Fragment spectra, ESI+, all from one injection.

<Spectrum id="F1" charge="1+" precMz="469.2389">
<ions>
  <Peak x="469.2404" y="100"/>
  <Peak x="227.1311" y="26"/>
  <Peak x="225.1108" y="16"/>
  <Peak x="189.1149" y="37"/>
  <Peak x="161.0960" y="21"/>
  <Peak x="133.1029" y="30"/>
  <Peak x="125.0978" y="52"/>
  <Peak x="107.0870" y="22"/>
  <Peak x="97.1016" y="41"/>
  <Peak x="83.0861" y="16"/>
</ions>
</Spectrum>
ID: Tentative composition C22H38NaO9+. This scan alone may not settle the call. Retention time: 252 s.

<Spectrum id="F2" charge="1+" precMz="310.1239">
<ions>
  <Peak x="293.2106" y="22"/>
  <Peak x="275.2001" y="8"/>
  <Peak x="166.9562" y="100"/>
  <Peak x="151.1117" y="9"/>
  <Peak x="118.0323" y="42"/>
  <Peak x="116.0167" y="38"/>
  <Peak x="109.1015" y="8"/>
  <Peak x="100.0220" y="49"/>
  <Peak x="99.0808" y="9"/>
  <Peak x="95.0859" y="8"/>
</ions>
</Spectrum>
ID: By mass alone: 151.1117 C10H15O+, 109.1015 C8H13+, 99.0808 C6H11O+, 95.0859 C7H11+. Formula: undetermined. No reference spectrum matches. Retention time: 250 s.

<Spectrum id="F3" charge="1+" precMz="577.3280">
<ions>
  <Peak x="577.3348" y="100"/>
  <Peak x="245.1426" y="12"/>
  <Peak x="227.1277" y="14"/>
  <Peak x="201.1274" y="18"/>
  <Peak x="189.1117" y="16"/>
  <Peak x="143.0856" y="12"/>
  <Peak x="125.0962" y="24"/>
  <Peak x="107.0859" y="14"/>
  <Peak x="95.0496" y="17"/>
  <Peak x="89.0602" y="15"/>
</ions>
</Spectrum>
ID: By mass alone: 143.0856 C11H11+, 107.0859 C8H11+, 95.0496 C6H7O+, 89.0602 C4H9O2+. Possible markers: 89.0602 (polyethylene glycol unit). Formula: undetermined. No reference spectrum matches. Retention time: 249 s.

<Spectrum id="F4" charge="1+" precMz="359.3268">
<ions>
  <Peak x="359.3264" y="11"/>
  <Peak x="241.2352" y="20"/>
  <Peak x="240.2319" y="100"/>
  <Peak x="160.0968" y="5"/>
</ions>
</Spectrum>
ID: [M]+ of C20H43N2O3; probably CCCCCCCCCCCC(=O)NCCC[N+](C)(C)CC(O)CO or a near isomer. Estimated probability 0.74. Retention time: 252 s.
Peak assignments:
  m/z 160.0968 C7H14NO3+
  m/z 240.2319 C15H30NO+
  m/z 359.3264 precursor
Possible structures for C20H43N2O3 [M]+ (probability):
  CCCCCCCCCCCC(=O)NCCC[N+](C)(C)CC(O)CO 0.74
  not listed 0.26

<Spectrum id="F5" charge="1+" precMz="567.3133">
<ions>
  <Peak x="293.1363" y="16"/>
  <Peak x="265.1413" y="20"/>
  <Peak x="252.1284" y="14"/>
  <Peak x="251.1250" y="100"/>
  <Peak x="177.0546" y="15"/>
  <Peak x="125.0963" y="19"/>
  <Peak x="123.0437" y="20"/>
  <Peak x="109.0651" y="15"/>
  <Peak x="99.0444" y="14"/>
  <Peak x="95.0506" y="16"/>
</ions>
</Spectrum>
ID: Tentative composition C28H48NaO10+. This ion alone may not settle the call. Estimated probability 0.58. Retention time: 252 s.
Peak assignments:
  m/z 99.0444 C5H7O2+
  m/z 109.0651 C7H9O+
  m/z 123.0437 C7H7O2+
  m/z 177.0546 C10H9O3+
  m/z 251.1250 C12H20NaO4+
  m/z 265.1413 C13H22NaO4+
  m/z 293.1363 C14H22NaO5+

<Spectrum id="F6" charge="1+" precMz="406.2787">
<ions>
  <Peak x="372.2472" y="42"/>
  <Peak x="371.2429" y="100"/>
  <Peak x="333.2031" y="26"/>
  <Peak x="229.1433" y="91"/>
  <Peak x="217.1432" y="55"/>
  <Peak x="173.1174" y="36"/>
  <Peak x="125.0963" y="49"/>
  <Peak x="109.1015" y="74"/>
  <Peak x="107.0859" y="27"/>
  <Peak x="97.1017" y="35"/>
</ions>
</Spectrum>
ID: Precursor loses H2O + NH3 to 371.2429. By mass alone: 173.1174 C9H17O3+, 109.1015 C8H13+, 107.0859 C8H11+, 97.1017 C7H13+. Formula candidates: C20H40NO7+ (score 0.15, explains 62%). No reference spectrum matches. Retention time: 250 s.

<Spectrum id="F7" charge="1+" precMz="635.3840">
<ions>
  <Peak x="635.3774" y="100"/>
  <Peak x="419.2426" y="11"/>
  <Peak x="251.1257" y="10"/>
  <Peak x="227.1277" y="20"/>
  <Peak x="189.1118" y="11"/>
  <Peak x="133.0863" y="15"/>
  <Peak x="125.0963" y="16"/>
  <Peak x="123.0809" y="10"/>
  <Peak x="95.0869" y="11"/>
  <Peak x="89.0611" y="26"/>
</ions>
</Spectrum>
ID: By mass alone: 133.0863 C6H13O3+. Possible markers: 133.0863 (polyethylene glycol unit). Formula: undetermined. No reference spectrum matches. Retention time: 250 s.

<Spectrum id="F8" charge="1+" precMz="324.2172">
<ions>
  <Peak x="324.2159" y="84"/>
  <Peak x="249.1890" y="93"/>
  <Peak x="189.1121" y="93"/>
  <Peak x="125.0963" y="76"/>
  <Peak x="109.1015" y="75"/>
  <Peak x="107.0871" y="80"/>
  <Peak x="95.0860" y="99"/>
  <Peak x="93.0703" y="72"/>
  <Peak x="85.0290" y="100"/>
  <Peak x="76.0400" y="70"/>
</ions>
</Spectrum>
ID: By mass alone: 109.1015 C8H13+, 95.0860 C7H11+, 93.0703 C7H9+, 85.0290 C4H5O2+. Formula: undetermined. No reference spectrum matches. Retention time: 247 s.

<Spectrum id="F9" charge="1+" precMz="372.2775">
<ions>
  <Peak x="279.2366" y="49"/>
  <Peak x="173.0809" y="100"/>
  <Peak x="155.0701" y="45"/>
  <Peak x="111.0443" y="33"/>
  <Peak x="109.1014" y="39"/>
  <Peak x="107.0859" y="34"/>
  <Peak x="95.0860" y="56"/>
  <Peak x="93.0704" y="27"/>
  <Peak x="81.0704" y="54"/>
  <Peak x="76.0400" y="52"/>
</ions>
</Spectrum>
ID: By mass alone: 155.0701 C8H11O3+, 111.0443 C6H7O2+, 109.1014 C8H13+, 107.0859 C8H11+, 95.0860 C7H11+, 93.0704 C7H9+, 81.0704 C6H9+, 76.0400 C2H6NO2+. Formula: undetermined. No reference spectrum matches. Retention time: 260 s.

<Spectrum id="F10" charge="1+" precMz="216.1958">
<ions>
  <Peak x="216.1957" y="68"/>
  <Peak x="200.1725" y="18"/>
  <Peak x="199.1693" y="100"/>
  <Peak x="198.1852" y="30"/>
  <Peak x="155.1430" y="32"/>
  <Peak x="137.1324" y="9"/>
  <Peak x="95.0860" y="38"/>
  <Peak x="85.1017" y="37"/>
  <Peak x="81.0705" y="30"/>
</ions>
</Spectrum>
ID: [M+H]+ of C12H25NO2; a weak lead is NAE 10:0, CCCCCCCCCC(=O)NCCO or something close to it. Likely class: Organonitrogen compounds. Estimated probability 0.50. Retention time: 254 s.
Peak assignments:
  m/z 81.0705 C6H9+
  m/z 85.1017 C6H13+
  m/z 95.0860 C7H11+
  m/z 137.1324 C10H17+ (loss of C2H9NO2)
  m/z 155.1430 C10H19O+ (loss of C2H7NO)
  m/z 198.1852 C12H24NO+ (loss of H2O)
  m/z 199.1693 C12H23O2+ (loss of NH3)
  m/z 216.1957 precursor
Possible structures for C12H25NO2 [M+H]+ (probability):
  NAE 10:0, CCCCCCCCCC(=O)NCCO 0.39
  2-aminoethyl decanoate, CCCCCCCCCC(=O)OCCN 0.07
  not listed 0.54

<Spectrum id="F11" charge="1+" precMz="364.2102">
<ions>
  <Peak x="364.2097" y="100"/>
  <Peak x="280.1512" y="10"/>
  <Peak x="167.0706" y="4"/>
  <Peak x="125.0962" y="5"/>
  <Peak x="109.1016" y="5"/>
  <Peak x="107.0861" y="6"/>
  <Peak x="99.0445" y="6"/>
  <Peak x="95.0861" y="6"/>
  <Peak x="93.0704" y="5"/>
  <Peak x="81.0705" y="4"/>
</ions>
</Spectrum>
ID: Tentative composition C18H31NNaO5+. This ion alone may not settle the call. Retention time: 248 s.

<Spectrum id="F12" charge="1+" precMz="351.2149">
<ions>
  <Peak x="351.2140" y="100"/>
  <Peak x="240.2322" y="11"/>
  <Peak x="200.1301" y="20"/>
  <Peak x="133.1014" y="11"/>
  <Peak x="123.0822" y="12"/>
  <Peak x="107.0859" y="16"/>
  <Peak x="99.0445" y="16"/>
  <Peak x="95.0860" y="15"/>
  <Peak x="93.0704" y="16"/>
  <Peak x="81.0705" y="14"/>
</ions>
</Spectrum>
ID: By mass alone: 133.1014 C10H13+, 107.0859 C8H11+, 99.0445 C5H7O2+, 95.0860 C7H11+, 93.0704 C7H9+, 81.0705 C6H9+. Formula: undetermined. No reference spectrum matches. Retention time: 255 s.

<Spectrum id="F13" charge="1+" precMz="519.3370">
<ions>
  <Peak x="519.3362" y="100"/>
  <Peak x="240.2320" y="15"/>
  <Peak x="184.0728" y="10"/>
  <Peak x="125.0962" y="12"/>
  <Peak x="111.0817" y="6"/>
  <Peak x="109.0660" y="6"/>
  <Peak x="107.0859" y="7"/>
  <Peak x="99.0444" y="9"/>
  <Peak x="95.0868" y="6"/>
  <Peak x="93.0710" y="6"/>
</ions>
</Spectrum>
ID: By mass alone: 107.0859 C8H11+, 99.0444 C5H7O2+. Formula: undetermined. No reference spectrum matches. Retention time: 256 s.

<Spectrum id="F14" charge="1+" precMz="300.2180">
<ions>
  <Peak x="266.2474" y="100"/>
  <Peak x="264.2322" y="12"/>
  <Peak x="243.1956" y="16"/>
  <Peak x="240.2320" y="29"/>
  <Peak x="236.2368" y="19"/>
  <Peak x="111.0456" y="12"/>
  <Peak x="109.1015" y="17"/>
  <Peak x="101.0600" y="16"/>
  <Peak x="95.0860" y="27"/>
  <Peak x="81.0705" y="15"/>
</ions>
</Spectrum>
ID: Composition C16H30NO4+; not identified further. This scan alone may not settle the call. Retention time: 255 s.

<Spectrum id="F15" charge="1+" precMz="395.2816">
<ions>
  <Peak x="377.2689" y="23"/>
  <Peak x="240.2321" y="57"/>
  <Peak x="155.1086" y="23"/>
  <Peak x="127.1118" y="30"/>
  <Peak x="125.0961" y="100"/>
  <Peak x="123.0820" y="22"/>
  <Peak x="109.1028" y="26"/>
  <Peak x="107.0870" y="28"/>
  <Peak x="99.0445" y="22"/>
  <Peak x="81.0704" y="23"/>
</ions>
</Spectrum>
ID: By mass alone: 127.1118 C8H15O+, 99.0445 C5H7O2+, 81.0704 C6H9+. Formula: undetermined. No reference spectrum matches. Retention time: 257 s.

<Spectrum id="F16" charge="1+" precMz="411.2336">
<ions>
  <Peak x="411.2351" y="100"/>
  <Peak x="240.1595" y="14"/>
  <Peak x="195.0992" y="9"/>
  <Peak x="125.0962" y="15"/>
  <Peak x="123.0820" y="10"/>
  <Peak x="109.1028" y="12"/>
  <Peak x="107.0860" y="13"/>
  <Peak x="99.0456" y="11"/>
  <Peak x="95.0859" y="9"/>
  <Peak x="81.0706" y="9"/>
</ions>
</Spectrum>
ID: By mass alone: 107.0860 C8H11+, 95.0859 C7H11+, 81.0706 C6H9+. Formula: undetermined. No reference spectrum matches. Retention time: 249 s.

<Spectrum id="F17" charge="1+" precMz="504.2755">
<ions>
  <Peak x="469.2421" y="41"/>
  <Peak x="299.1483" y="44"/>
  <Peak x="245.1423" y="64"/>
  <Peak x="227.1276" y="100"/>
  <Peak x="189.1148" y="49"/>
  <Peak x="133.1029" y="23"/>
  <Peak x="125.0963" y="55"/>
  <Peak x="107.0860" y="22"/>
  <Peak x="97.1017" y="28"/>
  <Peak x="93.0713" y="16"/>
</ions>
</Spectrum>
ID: By mass alone: 107.0860 C8H11+, 97.1017 C7H13+. Formula: undetermined. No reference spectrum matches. Retention time: 254 s.

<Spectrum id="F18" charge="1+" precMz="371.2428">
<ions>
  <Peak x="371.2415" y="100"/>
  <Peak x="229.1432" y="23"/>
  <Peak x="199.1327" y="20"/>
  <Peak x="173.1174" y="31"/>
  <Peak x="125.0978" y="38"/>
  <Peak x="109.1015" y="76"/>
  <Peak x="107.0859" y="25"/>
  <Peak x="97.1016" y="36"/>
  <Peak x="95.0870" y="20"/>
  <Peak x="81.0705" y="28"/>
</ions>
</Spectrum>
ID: Tentative composition C20H35O6+. This scan alone may not settle the call. Estimated probability 0.80. Retention time: 251 s.
Peak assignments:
  m/z 81.0705 C6H9+
  m/z 97.1016 C7H13+
  m/z 107.0859 C8H11+
  m/z 109.1015 C8H13+
  m/z 173.1174 C9H17O3+
  m/z 199.1327 C11H19O3+
  m/z 229.1432 C12H21O4+
  m/z 371.2415 precursor

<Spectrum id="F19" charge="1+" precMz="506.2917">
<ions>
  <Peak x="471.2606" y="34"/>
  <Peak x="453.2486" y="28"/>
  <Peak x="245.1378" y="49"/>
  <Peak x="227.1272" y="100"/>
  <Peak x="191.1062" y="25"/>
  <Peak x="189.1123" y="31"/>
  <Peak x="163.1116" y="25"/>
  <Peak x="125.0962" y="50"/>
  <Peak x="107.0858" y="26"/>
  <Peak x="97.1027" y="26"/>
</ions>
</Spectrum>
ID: By mass alone: 163.1116 C11H15O+, 107.0858 C8H11+. Formula: undetermined. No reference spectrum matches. Retention time: 247 s.

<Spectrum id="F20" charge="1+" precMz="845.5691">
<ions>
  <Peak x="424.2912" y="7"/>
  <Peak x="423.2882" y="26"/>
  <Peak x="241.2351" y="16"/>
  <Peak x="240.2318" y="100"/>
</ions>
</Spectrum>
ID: Tentative composition C40H85N4O10S2+. Estimated probability 0.84. Retention time: 257 s.
Peak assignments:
  m/z 240.2318 C15H30NO+
Possible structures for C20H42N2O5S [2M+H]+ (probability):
  CCCCCCCCCCCC(=O)NCCC[N+](C)(C)CC(O)CS(=O)(=O)[O-] 0.30
  not listed 0.70

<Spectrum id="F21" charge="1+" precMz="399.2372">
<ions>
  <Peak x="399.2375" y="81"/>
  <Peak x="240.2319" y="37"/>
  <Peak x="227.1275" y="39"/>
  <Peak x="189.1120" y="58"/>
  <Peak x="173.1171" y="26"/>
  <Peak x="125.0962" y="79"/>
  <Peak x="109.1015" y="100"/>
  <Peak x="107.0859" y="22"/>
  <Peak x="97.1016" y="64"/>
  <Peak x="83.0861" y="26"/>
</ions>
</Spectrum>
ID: Ion C21H35O7+, likely [M+H]+ of C21H34O7; structure open. Estimated probability 0.72. Retention time: 257 s.
Peak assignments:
  m/z 83.0861 C6H11+
  m/z 97.1016 C7H13+
  m/z 107.0859 C8H11+
  m/z 109.1015 C8H13+
  m/z 173.1171 C9H17O3+
  m/z 189.1120 C9H17O4+
  m/z 227.1275 C12H19O4+
  m/z 399.2375 precursor

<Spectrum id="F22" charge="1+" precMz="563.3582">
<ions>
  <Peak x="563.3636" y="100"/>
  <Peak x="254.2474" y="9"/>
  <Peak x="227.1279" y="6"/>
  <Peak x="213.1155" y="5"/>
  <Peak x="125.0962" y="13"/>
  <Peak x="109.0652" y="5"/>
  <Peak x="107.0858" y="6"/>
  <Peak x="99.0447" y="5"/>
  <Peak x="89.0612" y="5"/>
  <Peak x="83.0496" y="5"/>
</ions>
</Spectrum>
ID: By mass alone: 109.0652 C7H9O+, 107.0858 C8H11+, 99.0447 C5H7O2+, 83.0496 C5H7O+. Formula: undetermined. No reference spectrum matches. Retention time: 252 s.

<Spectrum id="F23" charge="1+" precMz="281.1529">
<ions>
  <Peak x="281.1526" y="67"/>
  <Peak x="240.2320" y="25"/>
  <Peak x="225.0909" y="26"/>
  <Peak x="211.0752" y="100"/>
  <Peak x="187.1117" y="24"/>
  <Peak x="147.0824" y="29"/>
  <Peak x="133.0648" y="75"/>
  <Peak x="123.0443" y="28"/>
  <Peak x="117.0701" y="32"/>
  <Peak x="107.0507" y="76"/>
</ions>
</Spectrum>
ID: Ion C19H21O2+, likely [M+H]+ of C19H20O2; structure open. Estimated probability 0.84. Retention time: 259 s.
Peak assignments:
  m/z 117.0701 C9H9+
  m/z 123.0443 C7H7O2+
  m/z 133.0648 C9H9O+
  m/z 187.1117 C13H15O+ (loss of C6H6O)
  m/z 211.0752 C14H11O2+ (loss of C5H10)
  m/z 225.0909 C15H13O2+ (loss of C4H8)
  m/z 281.1526 precursor
Possible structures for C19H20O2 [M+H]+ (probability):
  Oc1ccc2cc1Oc1ccc(cc1)CCCC=CCC2 0.46
  not listed 0.54

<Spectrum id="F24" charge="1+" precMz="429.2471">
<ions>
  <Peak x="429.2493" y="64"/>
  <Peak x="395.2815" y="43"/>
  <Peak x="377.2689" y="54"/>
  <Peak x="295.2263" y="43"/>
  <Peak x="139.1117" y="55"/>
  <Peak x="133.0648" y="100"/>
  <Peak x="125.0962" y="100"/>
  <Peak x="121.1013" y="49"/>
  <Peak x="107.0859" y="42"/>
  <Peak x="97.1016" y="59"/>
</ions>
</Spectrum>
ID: Composition C22H37O8+; not identified further. This scan alone may not settle the call. Estimated probability 0.95. Retention time: 253 s.
Peak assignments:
  m/z 97.1016 C7H13+
  m/z 107.0859 C8H11+
  m/z 121.1013 C9H13+
  m/z 133.0648 C9H9O+
  m/z 139.1117 C9H15O+
  m/z 295.2263 C18H31O3+
  m/z 429.2493 precursor

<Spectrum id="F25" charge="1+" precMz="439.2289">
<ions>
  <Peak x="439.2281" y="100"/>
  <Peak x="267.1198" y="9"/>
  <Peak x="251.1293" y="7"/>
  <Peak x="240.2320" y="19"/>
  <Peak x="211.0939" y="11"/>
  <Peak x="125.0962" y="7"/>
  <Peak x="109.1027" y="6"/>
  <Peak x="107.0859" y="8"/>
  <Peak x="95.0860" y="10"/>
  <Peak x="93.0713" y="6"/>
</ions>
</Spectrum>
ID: Composition C21H36NaO8+; not identified further. This scan alone may not settle the call. Retention time: 254 s.

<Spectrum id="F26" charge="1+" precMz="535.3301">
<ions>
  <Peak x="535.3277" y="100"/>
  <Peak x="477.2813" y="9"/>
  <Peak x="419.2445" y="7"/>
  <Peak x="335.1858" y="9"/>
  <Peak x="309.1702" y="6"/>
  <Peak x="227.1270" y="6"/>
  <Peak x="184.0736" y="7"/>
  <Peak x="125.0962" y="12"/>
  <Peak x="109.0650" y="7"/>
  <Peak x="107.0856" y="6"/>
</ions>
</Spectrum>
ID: By mass alone: 109.0650 C7H9O+, 107.0856 C8H11+. Formula: undetermined. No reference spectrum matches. Retention time: 251 s.

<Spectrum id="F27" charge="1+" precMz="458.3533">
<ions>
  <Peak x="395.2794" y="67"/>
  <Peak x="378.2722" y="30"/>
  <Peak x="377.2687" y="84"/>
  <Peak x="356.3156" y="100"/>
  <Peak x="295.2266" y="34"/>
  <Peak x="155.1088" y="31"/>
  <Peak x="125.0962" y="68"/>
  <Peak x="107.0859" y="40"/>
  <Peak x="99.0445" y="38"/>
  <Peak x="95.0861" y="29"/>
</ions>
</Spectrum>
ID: By mass alone: 107.0859 C8H11+, 99.0445 C5H7O2+, 95.0861 C7H11+. Formula: undetermined. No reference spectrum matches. Retention time: 248 s.

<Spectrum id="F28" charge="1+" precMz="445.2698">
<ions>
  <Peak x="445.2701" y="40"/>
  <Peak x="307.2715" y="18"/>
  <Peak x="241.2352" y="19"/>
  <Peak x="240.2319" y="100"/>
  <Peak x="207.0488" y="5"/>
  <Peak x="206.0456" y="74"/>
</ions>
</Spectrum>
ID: [M+Na]+ of C20H42N2O5S; probably CCCCCCCCCCCC(=O)NCCC[N+](C)(C)CC(O)CS(=O)(=O)[O-] or a near isomer. Likely class: Fatty Acyls. Estimated probability 0.77. Retention time: 256 s.
Peak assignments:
  m/z 240.2319 C15H30NO+
  m/z 307.2715 C17H36N2NaO+
  m/z 445.2701 precursor
Possible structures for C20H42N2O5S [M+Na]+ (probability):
  CCCCCCCCCCCC(=O)NCCC[N+](C)(C)CC(O)CS(=O)(=O)[O-] 0.77
  not listed 0.23

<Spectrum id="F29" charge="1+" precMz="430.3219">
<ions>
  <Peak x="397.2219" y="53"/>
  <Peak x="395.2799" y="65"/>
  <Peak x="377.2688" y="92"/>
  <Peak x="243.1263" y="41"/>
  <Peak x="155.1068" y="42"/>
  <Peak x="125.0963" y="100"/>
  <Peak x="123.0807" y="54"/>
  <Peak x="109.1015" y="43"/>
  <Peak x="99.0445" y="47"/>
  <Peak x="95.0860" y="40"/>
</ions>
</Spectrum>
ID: By mass alone: 155.1068 C9H15O2+, 109.1015 C8H13+, 99.0445 C5H7O2+, 95.0860 C7H11+. Formula: undetermined. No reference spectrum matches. Retention time: 248 s.

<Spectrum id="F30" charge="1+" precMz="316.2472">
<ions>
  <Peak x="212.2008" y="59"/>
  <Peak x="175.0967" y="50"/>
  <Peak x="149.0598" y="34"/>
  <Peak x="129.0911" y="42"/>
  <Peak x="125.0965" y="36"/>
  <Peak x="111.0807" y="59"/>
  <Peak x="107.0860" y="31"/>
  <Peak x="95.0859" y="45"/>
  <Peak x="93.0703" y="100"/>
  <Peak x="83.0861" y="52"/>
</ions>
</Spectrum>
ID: Tentative composition C17H34NO4+. Estimated probability 0.59. Retention time: 249 s.
Peak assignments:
  m/z 83.0861 C6H11+
  m/z 93.0703 C7H9+
  m/z 95.0859 C7H11+
  m/z 107.0860 C8H11+
  m/z 111.0807 C7H11O+
  m/z 129.0911 C7H13O2+
  m/z 149.0598 C9H9O2+
  m/z 175.0967 C8H15O4+
  m/z 212.2008 C13H26NO+

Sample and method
Listed for the study as a whole: Homo sapiens, environmental samples
Acquired on: Orbitrap (Q-Exactive)
Preparation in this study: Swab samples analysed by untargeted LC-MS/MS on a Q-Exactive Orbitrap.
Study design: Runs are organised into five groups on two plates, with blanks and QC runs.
This injection: material: swab
